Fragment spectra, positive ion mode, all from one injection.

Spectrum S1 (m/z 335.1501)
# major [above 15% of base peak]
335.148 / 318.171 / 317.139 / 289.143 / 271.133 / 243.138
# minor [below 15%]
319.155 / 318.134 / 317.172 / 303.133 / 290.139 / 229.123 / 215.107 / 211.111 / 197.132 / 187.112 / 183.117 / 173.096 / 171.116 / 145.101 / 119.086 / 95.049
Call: Ion C18H23O6+, likely [M+H]+ of C18H22O6; structure open. A better scan would help confirm this. Elutes at 4.8 min.
Annotated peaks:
m/z 95.049 C6H7O+
m/z 119.086 C9H11+
m/z 145.101 C11H13+
m/z 171.116 C13H15+
m/z 173.096 C12H13O+
m/z 183.117 C14H15+
m/z 187.112 C13H15O+
m/z 197.132 C15H17+
m/z 211.111 C15H15O+
m/z 215.107 C14H15O2+
m/z 229.123 C15H17O2+
m/z 243.138 C16H19O2+ (loss of C2H4O4)
m/z 271.133 C17H19O3+ (loss of CH2O2 + H2O)
m/z 289.143 C17H21O4+ (loss of CH2O2)
m/z 317.139 C18H21O5+ (loss of H2O)
m/z 335.148 C18H23O6+ (precursor)

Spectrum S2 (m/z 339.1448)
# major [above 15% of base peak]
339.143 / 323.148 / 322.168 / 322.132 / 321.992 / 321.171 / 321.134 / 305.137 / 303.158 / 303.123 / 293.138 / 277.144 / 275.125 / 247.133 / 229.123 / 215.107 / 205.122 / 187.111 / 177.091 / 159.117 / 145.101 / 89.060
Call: Best ion formula, uncertain: C17H23O7+. A better scan would help confirm this. Elutes at 4.8 min.
Annotated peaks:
m/z 89.060 C4H9O2+
m/z 145.101 C11H13+
m/z 159.117 C12H15+
m/z 177.091 C11H13O2+
m/z 187.111 C13H15O+
m/z 205.122 C13H17O2+
m/z 215.107 C14H15O2+
m/z 229.123 C15H17O2+
m/z 247.133 C15H19O3+ (loss of C2H4O4)
m/z 277.144 C16H21O4+ (loss of CH2O3)
m/z 293.138 C16H21O5+ (loss of CH2O2)
m/z 303.123 C17H19O5+ (loss of 2 H2O)
m/z 321.134 C17H21O6+ (loss of H2O)
m/z 339.143 C17H23O7+ (precursor)

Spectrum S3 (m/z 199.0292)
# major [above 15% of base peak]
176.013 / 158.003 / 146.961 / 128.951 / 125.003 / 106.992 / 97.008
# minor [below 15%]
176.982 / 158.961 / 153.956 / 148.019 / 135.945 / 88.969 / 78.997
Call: Likely inorganic or metal-containing ion. A better scan would help confirm this. Elutes at 4.8 min.

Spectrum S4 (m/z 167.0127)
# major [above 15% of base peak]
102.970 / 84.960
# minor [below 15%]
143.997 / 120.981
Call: Likely inorganic or metal-containing ion. Elutes at 4.8 min.

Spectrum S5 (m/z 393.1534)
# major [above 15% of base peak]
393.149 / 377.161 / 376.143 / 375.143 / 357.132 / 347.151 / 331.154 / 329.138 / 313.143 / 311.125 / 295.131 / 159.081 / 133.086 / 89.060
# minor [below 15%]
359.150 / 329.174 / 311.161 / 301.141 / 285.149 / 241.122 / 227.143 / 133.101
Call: Precursor loses H2O to 375.143, 2 H2O to 357.132, CH2O2 + H2O to 329.138. By mass alone: 133.101 C10H13+, 133.086 C6H13O3+, 89.060 C4H9O2+. Often a marker: 133.086 (polyethylene glycol unit), 89.060 (polyethylene glycol unit); isomers are possible. Formula: undetermined. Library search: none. Elutes at 4.9 min.

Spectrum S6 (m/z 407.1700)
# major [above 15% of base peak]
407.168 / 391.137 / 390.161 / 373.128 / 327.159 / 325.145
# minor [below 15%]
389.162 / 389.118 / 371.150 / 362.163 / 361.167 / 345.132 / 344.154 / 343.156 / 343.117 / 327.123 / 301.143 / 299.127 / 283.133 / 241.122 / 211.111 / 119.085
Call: The ion is C21H27O8+. A better scan would help confirm this. Elutes at 4.9 min.
Annotated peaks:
m/z 119.085 C9H11+
m/z 211.111 C15H15O+
m/z 241.122 C16H17O2+
m/z 283.133 C18H19O3+
m/z 299.127 C18H19O4+
m/z 301.143 C18H21O4+
m/z 325.145 C20H21O4+ (loss of CH6O4)
m/z 327.123 C19H19O5+ (loss of C2H8O3)
m/z 327.159 C20H23O4+ (loss of CH4O4)
m/z 343.117 C19H19O6+ (loss of C2H8O2)
m/z 343.156 C20H23O5+ (loss of CH2O2 + H2O)
m/z 345.132 C19H21O6+ (loss of C2H6O2)
m/z 371.150 C21H23O6+ (loss of 2 H2O)
m/z 373.128 C20H21O7+ (loss of CH6O)
m/z 391.137 C20H23O8+ (loss of CH4)
m/z 407.168 C21H27O8+ (precursor)

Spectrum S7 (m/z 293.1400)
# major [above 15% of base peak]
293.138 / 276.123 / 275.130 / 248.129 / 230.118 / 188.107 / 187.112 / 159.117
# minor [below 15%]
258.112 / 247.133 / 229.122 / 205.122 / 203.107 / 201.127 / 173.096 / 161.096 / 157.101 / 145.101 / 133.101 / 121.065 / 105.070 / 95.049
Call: Ion C16H21O5+, likely [M+H]+ of C16H20O5; structure open. Elutes at 4.9 min.

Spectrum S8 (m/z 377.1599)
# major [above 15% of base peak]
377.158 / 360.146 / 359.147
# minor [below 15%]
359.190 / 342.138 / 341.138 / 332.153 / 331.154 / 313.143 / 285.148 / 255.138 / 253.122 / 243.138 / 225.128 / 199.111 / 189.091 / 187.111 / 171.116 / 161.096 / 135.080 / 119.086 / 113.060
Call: Likely Ailanthone, C=C1C(O)C2(O)OCC34C(CC5C(C)=CC(=O)C(O)C5(C)C23)OC(=O)CC14 (C20H24O7, [M+H]+). Elutes at 4.9 min.
Chance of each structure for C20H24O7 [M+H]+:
Ailanthone, C=C1C(O)C2(O)OCC34C(CC5C(C)=CC(=O)C(O)C5(C)C23)OC(=O)CC14, p=0.76
Shinjudilactone, CC1=CC(=O)C(O)C2(C)C1CC1OC(=O)CC3C(C)C4(O)C(=O)OCC13C42, p=0.06
other, p=0.18
Annotated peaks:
m/z 113.060 C6H9O2+
m/z 119.086 C9H11+
m/z 135.080 C9H11O+
m/z 161.096 C11H13O+
m/z 171.116 C13H15+
m/z 189.091 C12H13O2+
m/z 199.111 C14H15O+
m/z 225.128 C16H17O+
m/z 243.138 C16H19O2+
m/z 253.122 C17H17O2+
m/z 255.138 C17H19O2+
m/z 285.148 C18H21O3+ (loss of C2H4O4)
m/z 313.143 C19H21O4+ (loss of CH2O2 + H2O)
m/z 331.154 C19H23O5+ (loss of CH2O2)
m/z 341.138 C20H21O5+ (loss of 2 H2O)
m/z 359.147 C20H23O6+ (loss of H2O)
m/z 377.158 C20H25O7+ (precursor)

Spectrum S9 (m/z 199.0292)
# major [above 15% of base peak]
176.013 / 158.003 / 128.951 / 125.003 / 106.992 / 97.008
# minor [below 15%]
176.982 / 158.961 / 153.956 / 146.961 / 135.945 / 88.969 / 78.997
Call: Likely inorganic or metal-containing ion. A better scan would help confirm this. Elutes at 4.9 min.

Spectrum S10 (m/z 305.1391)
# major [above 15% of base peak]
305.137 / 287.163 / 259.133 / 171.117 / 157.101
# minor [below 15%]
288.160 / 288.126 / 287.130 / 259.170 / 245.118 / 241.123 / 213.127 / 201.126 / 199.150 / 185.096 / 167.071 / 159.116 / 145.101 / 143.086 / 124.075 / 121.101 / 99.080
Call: The ion is C17H21O5+. A better scan would help confirm this. Elutes at 4.9 min.
Annotated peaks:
m/z 99.080 C6H11O+
m/z 121.101 C9H13+
m/z 143.086 C11H11+
m/z 145.101 C11H13+
m/z 157.101 C12H13+
m/z 159.116 C12H15+
m/z 167.071 C9H11O3+
m/z 171.117 C13H15+
m/z 185.096 C13H13O+
m/z 213.127 C15H17O+ (loss of C2H4O4)
m/z 241.123 C16H17O2+ (loss of CH2O2 + H2O)
m/z 245.118 C15H17O3+ (loss of C2H4O2)
m/z 259.133 C16H19O3+ (loss of CH2O2)
m/z 305.137 C17H21O5+ (precursor)

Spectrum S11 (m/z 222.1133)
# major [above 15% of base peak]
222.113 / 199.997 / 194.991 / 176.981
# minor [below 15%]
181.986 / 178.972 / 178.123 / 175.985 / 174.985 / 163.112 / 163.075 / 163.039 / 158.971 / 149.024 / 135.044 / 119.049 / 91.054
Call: Best ion formula, uncertain: C12H16NO3+. A better scan would help confirm this. Much of the strong signal is not assigned to this ion. Elutes at 4.9 min.

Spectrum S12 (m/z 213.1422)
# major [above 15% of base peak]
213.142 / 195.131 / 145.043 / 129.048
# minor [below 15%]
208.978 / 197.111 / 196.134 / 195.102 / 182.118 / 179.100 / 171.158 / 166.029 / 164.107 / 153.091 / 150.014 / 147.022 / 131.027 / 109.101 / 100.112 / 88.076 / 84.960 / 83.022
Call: Precursor loses H2O to 195.131. By mass alone: 109.101 C8H13+, 100.112 C6H14N+. Formula: undetermined. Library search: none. Elutes at 5.0 min.

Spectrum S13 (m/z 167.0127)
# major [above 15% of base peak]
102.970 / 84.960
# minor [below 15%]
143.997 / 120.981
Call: Likely inorganic or metal-containing ion. Elutes at 5.0 min.

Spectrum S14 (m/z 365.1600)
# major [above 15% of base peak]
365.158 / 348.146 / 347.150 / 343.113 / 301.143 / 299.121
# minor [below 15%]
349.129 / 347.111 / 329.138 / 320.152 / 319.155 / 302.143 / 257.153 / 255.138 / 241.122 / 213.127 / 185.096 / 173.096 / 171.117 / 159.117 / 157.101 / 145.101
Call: Best ion formula, uncertain: C19H25O7+. Elutes at 5.0 min.

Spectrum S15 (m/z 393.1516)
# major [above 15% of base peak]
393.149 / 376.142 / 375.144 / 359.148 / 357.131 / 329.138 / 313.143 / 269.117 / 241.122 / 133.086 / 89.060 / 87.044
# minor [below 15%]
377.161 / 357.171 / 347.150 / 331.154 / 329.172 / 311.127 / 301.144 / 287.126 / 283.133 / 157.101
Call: Precursor loses 2 H2O to 357.131. By mass alone: 157.101 C12H13+, 133.086 C6H13O3+, 89.060 C4H9O2+, 87.044 C4H7O2+. Often a marker: 133.086 (polyethylene glycol unit), 89.060 (polyethylene glycol unit); isomers are possible. Formula: undetermined. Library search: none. Elutes at 5.0 min.

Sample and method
Source given for the study: environmental samples
Mass spectrometer: Q Exactive
Preparation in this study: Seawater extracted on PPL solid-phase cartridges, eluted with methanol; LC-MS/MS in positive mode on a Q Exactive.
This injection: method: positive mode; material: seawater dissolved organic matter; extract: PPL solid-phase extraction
Project: Marine DOM Hawaii K-Bay Survey
Tags: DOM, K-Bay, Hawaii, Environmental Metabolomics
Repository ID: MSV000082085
